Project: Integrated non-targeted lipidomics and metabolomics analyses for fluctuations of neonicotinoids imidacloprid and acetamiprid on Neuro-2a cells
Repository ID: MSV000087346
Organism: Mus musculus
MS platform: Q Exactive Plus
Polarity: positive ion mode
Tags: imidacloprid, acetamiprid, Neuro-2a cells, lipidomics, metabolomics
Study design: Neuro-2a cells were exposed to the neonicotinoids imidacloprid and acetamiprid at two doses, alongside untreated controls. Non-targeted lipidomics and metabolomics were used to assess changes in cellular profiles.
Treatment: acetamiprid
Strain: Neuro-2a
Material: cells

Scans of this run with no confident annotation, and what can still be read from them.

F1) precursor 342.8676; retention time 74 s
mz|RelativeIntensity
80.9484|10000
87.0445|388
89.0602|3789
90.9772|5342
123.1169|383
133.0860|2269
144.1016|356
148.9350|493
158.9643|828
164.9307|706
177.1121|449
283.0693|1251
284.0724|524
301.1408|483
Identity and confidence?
Fragments with one fitting formula: 133.0860 C6H13O3+, 89.0602 C4H9O2+. Formula: undetermined. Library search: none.

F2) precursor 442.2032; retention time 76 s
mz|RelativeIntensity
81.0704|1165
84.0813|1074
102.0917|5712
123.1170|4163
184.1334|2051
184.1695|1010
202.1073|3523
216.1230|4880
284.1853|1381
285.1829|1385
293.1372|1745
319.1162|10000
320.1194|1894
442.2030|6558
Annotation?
Fragments with one fitting formula: 102.0917 C5H12NO+, 84.0813 C5H10N+, 81.0704 C6H9+. Formula: undetermined. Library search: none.

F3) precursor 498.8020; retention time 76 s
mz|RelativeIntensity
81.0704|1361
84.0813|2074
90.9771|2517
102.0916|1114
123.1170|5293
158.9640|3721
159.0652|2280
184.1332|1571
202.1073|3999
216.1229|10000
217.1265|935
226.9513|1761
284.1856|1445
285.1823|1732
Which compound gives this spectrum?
Fragments with one fitting formula: 102.0916 C5H12NO+, 84.0813 C5H10N+, 81.0704 C6H9+. Formula: undetermined. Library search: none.

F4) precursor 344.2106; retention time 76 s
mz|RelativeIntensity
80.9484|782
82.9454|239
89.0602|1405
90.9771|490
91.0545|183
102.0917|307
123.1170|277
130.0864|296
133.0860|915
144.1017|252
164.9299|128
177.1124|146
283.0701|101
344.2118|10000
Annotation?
Fragments with one fitting formula: 133.0860 C6H13O3+, 130.0864 C6H12NO2+, 102.0917 C5H12NO+, 91.0545 C7H7+, 89.0602 C4H9O2+. Formula: undetermined. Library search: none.

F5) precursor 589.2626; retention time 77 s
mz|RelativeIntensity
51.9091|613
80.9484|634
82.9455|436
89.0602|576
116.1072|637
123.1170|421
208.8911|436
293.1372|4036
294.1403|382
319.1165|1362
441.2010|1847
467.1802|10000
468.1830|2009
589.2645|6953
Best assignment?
Fragments with one fitting formula: 116.1072 C6H14NO+, 89.0602 C4H9O2+. Formula: undetermined. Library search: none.

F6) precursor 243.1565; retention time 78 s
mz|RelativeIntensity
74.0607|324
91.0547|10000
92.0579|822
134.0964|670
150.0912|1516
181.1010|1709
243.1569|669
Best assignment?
Tentative composition C16H20NO+. What was isolated is the M+1 isotope of that ion.

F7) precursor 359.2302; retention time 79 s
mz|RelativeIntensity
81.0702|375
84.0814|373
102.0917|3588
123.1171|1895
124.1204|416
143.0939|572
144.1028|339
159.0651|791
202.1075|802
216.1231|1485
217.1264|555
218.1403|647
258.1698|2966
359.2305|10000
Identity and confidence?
Fragments with one fitting formula: 144.1028 C7H14NO2+, 102.0917 C5H12NO+, 84.0814 C5H10N+, 81.0702 C6H9+. Formula: undetermined. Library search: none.

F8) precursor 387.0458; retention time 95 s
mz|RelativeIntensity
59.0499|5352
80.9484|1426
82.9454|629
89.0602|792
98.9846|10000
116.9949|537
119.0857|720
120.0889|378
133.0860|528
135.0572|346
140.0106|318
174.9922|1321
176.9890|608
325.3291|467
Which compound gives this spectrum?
Fragments with one fitting formula: 119.0857 C9H11+, 89.0602 C4H9O2+, 59.0499 C3H7O+. Formula candidates: C11H17KN4O7P+ 0.09. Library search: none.

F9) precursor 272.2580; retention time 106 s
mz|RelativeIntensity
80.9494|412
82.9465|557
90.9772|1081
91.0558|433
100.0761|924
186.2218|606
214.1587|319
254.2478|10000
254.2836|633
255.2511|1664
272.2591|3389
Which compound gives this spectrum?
Tentative composition C16H34NO2+. Another ion of the same compound would help confirm this.
Peaks: 272.2591 = C16H34NO2+ precursor; 254.2478 = C16H32NO+; 186.2218 = C12H28N+; 100.0761 = C5H10NO+

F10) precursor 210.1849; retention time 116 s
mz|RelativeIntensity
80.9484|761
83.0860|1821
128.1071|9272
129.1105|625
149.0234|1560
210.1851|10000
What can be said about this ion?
Ion C13H24NO+, likely [M+H]+ of C13H23NO; structure open.
Peaks: 210.1851 = C13H24NO+ precursor; 128.1071 = C7H14NO+; 83.0860 = C6H11+

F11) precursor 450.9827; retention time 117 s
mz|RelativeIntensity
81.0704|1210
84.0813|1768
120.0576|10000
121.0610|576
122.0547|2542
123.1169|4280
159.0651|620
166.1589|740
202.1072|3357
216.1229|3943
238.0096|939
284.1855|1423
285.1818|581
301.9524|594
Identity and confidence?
Fragments with one fitting formula: 166.1589 C11H20N+, 84.0813 C5H10N+, 81.0704 C6H9+. Formula: undetermined. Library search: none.

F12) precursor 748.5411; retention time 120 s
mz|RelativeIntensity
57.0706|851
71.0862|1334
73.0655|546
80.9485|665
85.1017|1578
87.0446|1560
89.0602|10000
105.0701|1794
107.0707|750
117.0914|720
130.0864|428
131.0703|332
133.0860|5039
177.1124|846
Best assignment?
Tentatively CCCCCCCCCCOCCOCCOCCOCCOCCOCCOCCOCCOCCOCCOCCOCCOCCO or a related isomer (C36H74O14, [M+NH4]+). Class: Organooxygen compounds.
Structure candidates for C36H74O14 [M+NH4]+, most likely first: CCCCCCCCCCOCCOCCOCCOCCOCCOCCOCCOCCOCCOCCOCCOCCOCCO, p=0.59; none of these, p=0.41
Peaks: 177.1124 = C8H17O4+; 133.0860 = C6H13O3+; 117.0914 = C6H13O2+; 107.0707 = C4H11O3+; 105.0701 = C8H9+; 89.0602 = C4H9O2+; 87.0446 = C4H7O2+; 85.1017 = C6H13+; 73.0655 = C4H9O+; 71.0862 = C5H11+; 57.0706 = C4H9+

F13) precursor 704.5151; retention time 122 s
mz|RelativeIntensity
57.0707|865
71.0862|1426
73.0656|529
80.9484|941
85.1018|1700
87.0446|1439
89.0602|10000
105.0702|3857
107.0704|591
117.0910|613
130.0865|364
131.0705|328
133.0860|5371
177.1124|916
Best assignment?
Tentatively CCCCCCCCCCOCCOCCOCCOCCOCCOCCOCCOCCOCCOCCOCCOCCO or a related isomer (C34H70O13, [M+NH4]+). Class: Organooxygen compounds.
Structure candidates for C34H70O13 [M+NH4]+, most likely first: CCCCCCCCCCOCCOCCOCCOCCOCCOCCOCCOCCOCCOCCOCCOCCO, p=0.56; none of these, p=0.44
Peaks: 177.1124 = C8H17O4+; 133.0860 = C6H13O3+; 117.0910 = C6H13O2+; 107.0704 = C4H11O3+; 105.0702 = C8H9+; 89.0602 = C4H9O2+; 87.0446 = C4H7O2+; 85.1018 = C6H13+; 73.0656 = C4H9O+; 71.0862 = C5H11+; 57.0707 = C4H9+

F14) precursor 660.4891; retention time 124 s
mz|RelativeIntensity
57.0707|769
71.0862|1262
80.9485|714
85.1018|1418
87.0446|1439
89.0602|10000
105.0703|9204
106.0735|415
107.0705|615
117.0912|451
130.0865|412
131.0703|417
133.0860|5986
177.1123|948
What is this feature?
Tentatively CCCCCCCCCCOCCOCCOCCOCCOCCOCCOCCOCCOCCOCCOCCO or a related isomer (C32H66O12, [M+NH4]+).
Structure candidates for C32H66O12 [M+NH4]+, most likely first: CCCCCCCCCCOCCOCCOCCOCCOCCOCCOCCOCCOCCOCCOCCO, p=0.57; none of these, p=0.43
Peaks: 177.1123 = C8H17O4+; 133.0860 = C6H13O3+; 131.0703 = C6H11O3+; 117.0912 = C6H13O2+; 107.0705 = C4H11O3+; 105.0703 = C8H9+; 89.0602 = C4H9O2+; 87.0446 = C4H7O2+; 85.1018 = C6H13+; 71.0862 = C5H11+; 57.0707 = C4H9+

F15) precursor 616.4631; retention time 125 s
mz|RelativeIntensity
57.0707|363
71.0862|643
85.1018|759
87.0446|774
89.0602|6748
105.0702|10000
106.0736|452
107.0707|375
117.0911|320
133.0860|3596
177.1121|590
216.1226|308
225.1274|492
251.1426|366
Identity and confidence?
Ion C30H66NO11+, likely [M+NH4]+ of C30H62O11; structure open.
Structure candidates for C30H62O11 [M+NH4]+, most likely first: CCCCCCCCCCOCCOCCOCCOCCOCCOCCOCCOCCOCCOCCO, p=0.21; none of these, p=0.79
Peaks: 225.1274 = C16H17O+; 177.1121 = C8H17O4+; 133.0860 = C6H13O3+; 105.0702 = C8H9+; 89.0602 = C4H9O2+; 87.0446 = C4H7O2+; 85.1018 = C6H13+; 71.0862 = C5H11+

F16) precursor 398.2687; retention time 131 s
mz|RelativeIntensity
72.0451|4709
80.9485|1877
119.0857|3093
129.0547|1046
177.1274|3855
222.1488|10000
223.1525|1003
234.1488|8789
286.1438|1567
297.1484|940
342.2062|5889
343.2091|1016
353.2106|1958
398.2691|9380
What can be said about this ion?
Ion C25H36NO3+, likely [M+H]+ of C25H35NO3; structure open. Class: Benzene and substituted derivatives.
Peaks: 398.2691 = C25H36NO3+ precursor; 353.2106 = C23H29O3+; 342.2062 = C21H28NO3+; 297.1484 = C19H21O3+; 286.1438 = C17H20NO3+; 234.1488 = C14H20NO2+; 222.1488 = C13H20NO2+; 177.1274 = C12H17O+; 129.0547 = C6H9O3+; 119.0857 = C9H11+; 72.0451 = C3H6NO+

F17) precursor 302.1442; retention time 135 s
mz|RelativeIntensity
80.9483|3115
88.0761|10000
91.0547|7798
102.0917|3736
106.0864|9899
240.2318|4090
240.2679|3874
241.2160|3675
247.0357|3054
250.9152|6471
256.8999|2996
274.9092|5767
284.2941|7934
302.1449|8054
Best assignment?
Fragments with one fitting formula: 106.0864 C4H12NO2+, 102.0917 C5H12NO+, 91.0547 C7H7+, 88.0761 C4H10NO+. Formula: undetermined. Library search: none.

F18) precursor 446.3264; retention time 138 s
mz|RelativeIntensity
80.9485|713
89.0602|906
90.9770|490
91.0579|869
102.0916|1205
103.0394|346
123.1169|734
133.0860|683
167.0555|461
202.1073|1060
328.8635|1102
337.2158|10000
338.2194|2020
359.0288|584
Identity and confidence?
Tentative composition C27H44NO4+. The call may need more than this one scan. Some main peaks are unassigned, so the spectrum may be mixed.

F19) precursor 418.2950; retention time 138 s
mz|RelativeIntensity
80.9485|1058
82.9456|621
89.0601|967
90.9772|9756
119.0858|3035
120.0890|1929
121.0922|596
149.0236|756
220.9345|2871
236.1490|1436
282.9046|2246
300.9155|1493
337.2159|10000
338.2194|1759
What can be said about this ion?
Tentative composition C25H40NO4+. Some main peaks are unassigned, so the spectrum may be mixed.

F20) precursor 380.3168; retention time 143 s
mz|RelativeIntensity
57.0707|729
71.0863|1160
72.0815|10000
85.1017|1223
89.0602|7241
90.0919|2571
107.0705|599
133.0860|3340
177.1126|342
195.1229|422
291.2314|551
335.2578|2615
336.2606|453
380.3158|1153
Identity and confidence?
Fragments with one fitting formula: 107.0705 C4H11O3+, 90.0919 C4H12NO+, 89.0602 C4H9O2+, 85.1017 C6H13+, 72.0815 C4H10N+, 71.0863 C5H11+, 57.0707 C4H9+. Formula: undetermined. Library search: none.

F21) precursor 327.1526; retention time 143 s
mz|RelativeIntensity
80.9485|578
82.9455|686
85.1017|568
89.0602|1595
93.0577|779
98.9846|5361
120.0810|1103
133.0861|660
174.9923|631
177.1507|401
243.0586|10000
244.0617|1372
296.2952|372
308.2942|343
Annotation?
Fragments with one fitting formula: 133.0861 C6H13O3+, 120.0810 C8H10N+, 89.0602 C4H9O2+, 85.1017 C6H13+. Formula: undetermined. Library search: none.

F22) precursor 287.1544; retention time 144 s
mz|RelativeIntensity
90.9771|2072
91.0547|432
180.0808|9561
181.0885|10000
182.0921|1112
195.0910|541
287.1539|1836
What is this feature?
Ion C20H19N2+, likely [M+H]+ of C20H18N2; structure open.
Peaks: 287.1539 = C20H19N2+ precursor; 181.0885 = C13H11N+•; 180.0808 = C13H10N+; 91.0547 = C7H7+

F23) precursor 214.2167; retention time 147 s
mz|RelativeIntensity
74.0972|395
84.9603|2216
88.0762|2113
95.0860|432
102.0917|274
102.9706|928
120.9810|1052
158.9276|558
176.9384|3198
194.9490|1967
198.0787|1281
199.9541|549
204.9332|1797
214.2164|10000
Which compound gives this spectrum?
Fragments with one fitting formula: 102.0917 C5H12NO+, 88.0762 C4H10NO+, 74.0972 C4H12N+. Formula: undetermined. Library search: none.

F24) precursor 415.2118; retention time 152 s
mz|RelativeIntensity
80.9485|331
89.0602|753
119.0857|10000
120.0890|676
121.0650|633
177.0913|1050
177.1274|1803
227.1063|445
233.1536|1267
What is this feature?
Tentative composition C24H31O6+.
Structure candidates for C24H30O6 [M+H]+, most likely first: Austinoneol, C=C1C2(C)CC3=C(C)C4(C=CC(=O)OC4(C)C)CCC3(C)C1(C(=O)OC)C(=O)C2O, p=0.10; none of these, p=0.90
Peaks: 233.1536 = C15H21O2+; 227.1063 = C15H15O2+; 177.1274 = C12H17O+; 177.0913 = C11H13O2+; 121.0650 = C8H9O+; 119.0857 = C9H11+

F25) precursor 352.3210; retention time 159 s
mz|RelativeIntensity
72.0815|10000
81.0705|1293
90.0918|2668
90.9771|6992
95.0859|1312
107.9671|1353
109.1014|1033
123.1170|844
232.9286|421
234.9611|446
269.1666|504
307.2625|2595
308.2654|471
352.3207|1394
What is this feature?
Ion C22H42NO2+, likely [M+H]+ of C22H41NO2; structure open.
Peaks: 352.3207 = C22H42NO2+ precursor; 307.2625 = C20H35O2+; 109.1014 = C8H13+; 95.0859 = C7H11+; 90.0918 = C4H12NO+; 81.0705 = C6H9+; 72.0815 = C4H10N+

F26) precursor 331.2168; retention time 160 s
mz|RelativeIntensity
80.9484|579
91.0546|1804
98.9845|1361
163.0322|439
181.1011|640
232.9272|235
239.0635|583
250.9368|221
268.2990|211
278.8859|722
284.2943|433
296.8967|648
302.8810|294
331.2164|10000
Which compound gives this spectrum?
Tentative composition C23H27N2+.

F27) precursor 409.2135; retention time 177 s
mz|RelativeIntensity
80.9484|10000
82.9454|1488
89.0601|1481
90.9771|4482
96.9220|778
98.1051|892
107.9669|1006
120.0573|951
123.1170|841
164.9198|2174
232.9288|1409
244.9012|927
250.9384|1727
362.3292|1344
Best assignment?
Fragments with one fitting formula: 89.0601 C4H9O2+. Formula: undetermined. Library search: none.

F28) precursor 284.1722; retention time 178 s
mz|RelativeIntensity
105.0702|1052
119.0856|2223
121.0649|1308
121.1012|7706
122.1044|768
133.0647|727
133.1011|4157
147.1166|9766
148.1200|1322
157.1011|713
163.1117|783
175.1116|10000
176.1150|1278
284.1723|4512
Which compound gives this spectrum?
Tentative composition C19H23O2+. What was isolated is the M+1 isotope of that ion.

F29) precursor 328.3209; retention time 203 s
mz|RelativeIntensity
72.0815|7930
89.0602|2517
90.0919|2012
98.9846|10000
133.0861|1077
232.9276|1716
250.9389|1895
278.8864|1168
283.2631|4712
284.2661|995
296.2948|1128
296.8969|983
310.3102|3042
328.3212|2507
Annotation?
The ion is C20H42NO2+.
Peaks: 328.3212 = C20H42NO2+ precursor; 310.3102 = C20H40NO+; 296.2948 = C19H38NO+; 283.2631 = C18H35O2+; 90.0919 = C4H12NO+; 72.0815 = C4H10N+
